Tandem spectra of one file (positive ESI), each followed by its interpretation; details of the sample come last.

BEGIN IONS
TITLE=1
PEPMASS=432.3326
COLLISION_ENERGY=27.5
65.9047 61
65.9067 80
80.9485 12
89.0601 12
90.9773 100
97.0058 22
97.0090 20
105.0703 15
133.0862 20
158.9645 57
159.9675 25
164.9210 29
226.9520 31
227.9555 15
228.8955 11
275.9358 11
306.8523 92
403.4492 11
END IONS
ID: Ion formula probably C23H46NO6+. The call may need more than this one scan. Much of the strong signal is not assigned to this ion. Observed at 269 s.

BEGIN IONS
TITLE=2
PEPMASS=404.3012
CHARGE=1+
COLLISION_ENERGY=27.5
71.0863 22 C5H11+
80.9485 5
90.9773 5
99.0810 54 C6H11O+
117.0915 16 C6H13O2+
164.9207 10
271.1908 100 C15H27O4+
306.8533 3
END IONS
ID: [M+NH4]+ of C21H38O6; best candidate, uncertain: Tricaproin (C6:0), CCCCCC(=O)OCC(COC(=O)CCCCC)OC(=O)CCCCC. Estimated probability 0.62. Observed at 269 s.
Possible structures for C21H38O6 [M+NH4]+ (probability): Tricaproin (C6:0), CCCCCC(=O)OCC(COC(=O)CCCCC)OC(=O)CCCCC: 0.62; none of these: 0.38

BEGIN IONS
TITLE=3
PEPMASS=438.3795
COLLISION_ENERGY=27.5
57.0708 6 C4H9+
66.0750 14
66.0769 22
71.0864 7 C5H11+
89.0603 79
90.9773 11
97.0072 12
107.0708 7 C4H11O3+
133.0862 100
149.0235 5
149.1175 12 C7H17O3+
150.0271 5
151.0966 7 C6H15O4+
164.9210 10
177.1125 17
195.1231 6 C8H19O5+
234.9040 8
239.1492 46 C10H23O6+
END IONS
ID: Likely formula C23H48O6 ([M+NH4]+, ion C23H52NO6+). Estimated probability 0.86. Observed at 272 s.
Possible structures for C23H48O6 [M+NH4]+ (probability): 2-[2-[2-[2-(2-tridecoxyethoxy)ethoxy]ethoxy]ethoxy]ethanol, CCCCCCCCCCCCCOCCOCCOCCOCCOCCO: 0.13; CCCCCCCCCCCC(C)OCCOCCOCCOCCOCCO (in silico): 0.08; CCCCCCCC(CCCCC)OCCOCCOCCOCCOCCO: 0.03; none of these: 0.76

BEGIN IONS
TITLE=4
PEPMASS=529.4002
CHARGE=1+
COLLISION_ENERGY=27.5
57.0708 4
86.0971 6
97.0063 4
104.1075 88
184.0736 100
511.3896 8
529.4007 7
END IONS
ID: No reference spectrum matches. Candidate ion formulas, none certain: C32H53N2O4+ (55% of fragment height). The first would be C32H52N2O4 as [M+H]+. If C32H53N2O4+: peaks explained: 511.3896 C32H51N2O3+, 104.1075 C5H14NO+, 86.0971 C5H12N+. Observed at 269 s.

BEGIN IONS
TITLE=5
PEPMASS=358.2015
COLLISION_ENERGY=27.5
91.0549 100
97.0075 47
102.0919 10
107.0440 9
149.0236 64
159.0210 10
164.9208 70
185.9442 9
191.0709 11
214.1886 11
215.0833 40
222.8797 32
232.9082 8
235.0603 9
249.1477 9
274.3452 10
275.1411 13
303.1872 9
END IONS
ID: Ion formula probably C21H28NO4+. The call may need more than this one scan. Much of the strong signal is not assigned to this ion. Observed at 269 s.

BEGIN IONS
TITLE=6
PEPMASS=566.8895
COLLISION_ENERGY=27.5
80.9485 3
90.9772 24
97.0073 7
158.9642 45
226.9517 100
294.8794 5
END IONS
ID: Reads as inorganic or metal-containing ion. Estimated probability 0.80. Observed at 273 s.

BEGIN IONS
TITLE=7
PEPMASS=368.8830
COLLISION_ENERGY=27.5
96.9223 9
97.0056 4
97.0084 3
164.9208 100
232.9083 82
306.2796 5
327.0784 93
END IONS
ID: Reads as inorganic or metal-containing ion. Estimated probability 0.80. The spectrum may be mixed. Observed at 271 s.

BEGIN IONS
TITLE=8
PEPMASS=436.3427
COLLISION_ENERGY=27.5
57.0707 17 C4H9+
71.0863 33 C5H11+
74.0973 4
85.1018 3
89.0604 4
96.9223 7
97.0087 4
113.1329 4 C8H17+
128.9539 3
133.0863 5
149.0236 100 C8H5O3+
164.9208 40
167.0341 33 C8H7O4+
191.0708 16 C11H11O3+
209.0811 17 C11H13O4+
232.9082 65
300.8955 8
END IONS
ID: Tentatively Diisononyl phthalate, CC(C)CCCCCCOC(=O)c1ccccc1C(=O)OCCCCCCC(C)C or a related isomer (C26H42O4, [M+NH4]+). Class: Benzene and substituted derivatives. Estimated probability 0.67. Observed at 271 s.
Possible structures for C26H42O4 [M+NH4]+ (probability): Diisononyl phthalate, CC(C)CCCCCCOC(=O)c1ccccc1C(=O)OCCCCCCC(C)C: 0.27; 3-O-pentadecyl 1-O-propyl benzene-1,3-dicarboxylate, CCCCCCCCCCCCCCCOC(=O)c1cccc(C(=O)OCCC)c1: 0.03; Dinonyl phthalate, CCCCCCCCCOC(=O)c1ccccc1C(=O)OCCCCCCCCC: 0.03; Octyl decyl phthalate, CCCCCCCCCCOC(=O)c1ccccc1C(=O)OCCCCCCCC: 0.03; none of these: 0.64

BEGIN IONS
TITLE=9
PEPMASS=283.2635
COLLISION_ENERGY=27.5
57.0707 12 C4H9+
69.0707 22 C5H9+
81.0706 38 C6H9+
83.0861 16 C6H11+
89.0604 32
93.0706 10 C7H9+
95.0862 51 C7H11+
97.0067 11
97.1017 23 C7H13+
107.0860 12 C8H11+
109.1016 44 C8H13+
121.1016 14 C9H13+
123.1172 15 C9H15+
135.1171 12 C10H15+
149.1328 13 C11H17+
164.9209 65
247.2423 15 C18H31+ (loss of 2 H2O)
283.2635 100 C18H35O2+ precursor
END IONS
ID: Likely formula C18H34O2 ([M+H]+, ion C18H35O2+). Estimated probability 0.77. Observed at 268 s.

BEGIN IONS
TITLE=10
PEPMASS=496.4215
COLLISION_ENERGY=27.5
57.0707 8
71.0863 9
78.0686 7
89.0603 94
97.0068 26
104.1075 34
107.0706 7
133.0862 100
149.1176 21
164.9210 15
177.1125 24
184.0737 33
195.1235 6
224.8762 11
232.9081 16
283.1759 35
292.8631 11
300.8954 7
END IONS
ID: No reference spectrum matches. No formula scored well. By mass alone: 149.1176 C7H17O3+, 133.0862 C6H13O3+, 107.0706 C4H11O3+, 104.1075 C5H14NO+, 89.0603 C4H9O2+. Observed at 273 s.

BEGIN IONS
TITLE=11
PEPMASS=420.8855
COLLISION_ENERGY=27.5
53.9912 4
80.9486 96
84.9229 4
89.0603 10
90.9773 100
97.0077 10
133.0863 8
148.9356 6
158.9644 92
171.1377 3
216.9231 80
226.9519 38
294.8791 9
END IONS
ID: Reads as inorganic or metal-containing ion. Estimated probability 0.80. Observed at 270 s.

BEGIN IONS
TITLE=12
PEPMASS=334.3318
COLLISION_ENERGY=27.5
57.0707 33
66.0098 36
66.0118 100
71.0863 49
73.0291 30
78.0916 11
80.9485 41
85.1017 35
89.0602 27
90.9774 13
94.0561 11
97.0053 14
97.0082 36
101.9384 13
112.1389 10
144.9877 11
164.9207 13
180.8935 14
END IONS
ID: Ion formula probably C19H44NO3+. A better scan would help confirm this. Much of the strong signal is not assigned to this ion. Observed at 271 s.

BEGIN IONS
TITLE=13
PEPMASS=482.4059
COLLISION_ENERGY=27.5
57.0708 8 C4H9+
80.9486 7
82.9454 5
87.0812 6 C5H11O+
89.0604 100
90.9772 7
97.0063 7
97.0090 5
104.1075 12
107.0708 7 C4H11O3+
133.0863 96
149.1174 12 C7H17O3+
177.1127 31
218.9202 5
239.1492 5 C10H23O6+
283.1756 33 C12H27O7+
288.9231 5
341.3051 5
END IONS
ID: Likely formula C25H52O7 ([M+NH4]+, ion C25H56NO7+). Class: Organooxygen compounds. Estimated probability 0.88. Observed at 267 s.
Possible structures for C25H52O7 [M+NH4]+ (probability): CCCCCCCCCCCCCOCCOCCOCCOCCOCCOCCO: 0.27; CCCCCCCCCCCC(C)OCCOCCOCCOCCOCCOCCO (in silico): 0.08; none of these: 0.65

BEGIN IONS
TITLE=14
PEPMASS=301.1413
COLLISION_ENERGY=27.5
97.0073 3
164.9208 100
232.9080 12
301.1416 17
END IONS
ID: Composition C16H22NaO4+; not identified further. Another ion of the same compound would help confirm this. Much of the strong signal is not assigned to this ion. The spectrum may be mixed. Observed at 272 s.

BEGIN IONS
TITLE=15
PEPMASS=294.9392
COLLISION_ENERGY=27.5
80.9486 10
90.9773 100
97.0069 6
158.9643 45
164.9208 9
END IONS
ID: Reads as inorganic or metal-containing ion. Estimated probability 0.80. Observed at 270 s.

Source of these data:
Organism: Homo sapiens
Instrument: Thermo Q Exactive Orbitrap
Preparation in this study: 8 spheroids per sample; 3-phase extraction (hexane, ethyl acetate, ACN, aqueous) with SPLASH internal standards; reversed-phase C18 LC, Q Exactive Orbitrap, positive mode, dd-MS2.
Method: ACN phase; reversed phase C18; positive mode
Treatment: adipogenic differentiation cocktail
Time: day 12
Strain: TERT-hWA
Material: Adipocyte spheroids
Extract: ACN phase
Project: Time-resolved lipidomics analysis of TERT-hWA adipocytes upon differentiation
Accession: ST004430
